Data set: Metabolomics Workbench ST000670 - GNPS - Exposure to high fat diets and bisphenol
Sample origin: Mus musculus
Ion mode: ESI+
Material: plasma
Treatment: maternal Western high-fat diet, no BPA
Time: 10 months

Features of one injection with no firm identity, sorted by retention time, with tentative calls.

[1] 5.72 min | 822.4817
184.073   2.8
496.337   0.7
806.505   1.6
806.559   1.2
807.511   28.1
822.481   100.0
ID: Best ion formula, uncertain: C48H69KN3O6+. Another ion of the same compound would help confirm this.

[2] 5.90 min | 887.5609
341.305   8.4 <C21H41O3+>
603.534   37.4 <C39H71O4+>
627.534   100.0 <C41H71O4+>
863.565   3.7
880.585   4.1
887.563   16.8 <precursor>
ID: A weak lead: PI 38:4, C47H83O13P, [M+H]+. (p = 0.63)

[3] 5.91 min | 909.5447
341.305   12.0 <C21H41O3+>
627.534   100.0
909.546   18.2 <precursor>
ID: Likely the lipid PI 38:4 (C47H83O13P, [M+Na]+). Another ion of the same compound would help confirm this. (p = 0.88)

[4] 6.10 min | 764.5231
184.073   65.0 <C5H15NO4P+>
337.274   4.5 <C21H37O3+>
623.502   57.6 <C41H67O4+ loss of C2H8NO4P>
706.534   3.4
756.553   73.0
764.534   100.0
ID: Ion formula C43H75NO8P+; adduct and structure open. (p = 0.96)

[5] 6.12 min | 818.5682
184.073   38.0 <C5H15NO4P+>
622.487   3.8
645.483   3.2
646.487   2.6
746.485   6.3
769.482   2.5
804.559   2.2
805.556   24.8 <C46H80NO8P+•>
805.614   13.6
806.568   100.0
807.572   16.7
808.577   9.3
818.568   82.6 <precursor>
ID: Best ion formula, uncertain: C47H81NO8P+.

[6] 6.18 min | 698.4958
119.085   25.7 <C9H11+>
413.325   2.9
547.404   3.8
561.380   2.2
681.471   100.0 <C42H65O7+ loss of NH3>
698.500   38.5 <precursor>
ID: Best ion formula, uncertain: C42H68NO7+. (p = 0.58).
Ranked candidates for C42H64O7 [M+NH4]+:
  CCCCCCCCCCCCCCCCCC(=O)OCC(O)C1OC(c2ccc(C)c(C)c2)OC2COC(c3ccc(C)c(C)c3)OC21: 14%
  something else: 86%

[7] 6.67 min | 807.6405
184.073   100.0 <C5H15NO4P+>
185.076   4.3
624.503   3.4
748.495   3.7
804.996   2.0
ID: A weak lead: SM 42:5;O2, C47H87N2O6P, [M+H]+. (p = 0.69)

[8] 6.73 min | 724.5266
203.179   1.6
266.284   2.2 <C18H36N+>
269.226   1.3
279.268   1.8 <C19H35O+>
361.274   41.6 <C23H37O3+>
364.262   22.7
438.298   1.0
484.282   3.7 <C25H43NO6P+>
583.508   13.7 <C39H67O3+ loss of C2H8NO4P>
706.516   1.7
724.528   100.0 <precursor>
ID: A weak lead: PE O-36:5, C41H74NO7P, [M+H]+. (p = 0.59)
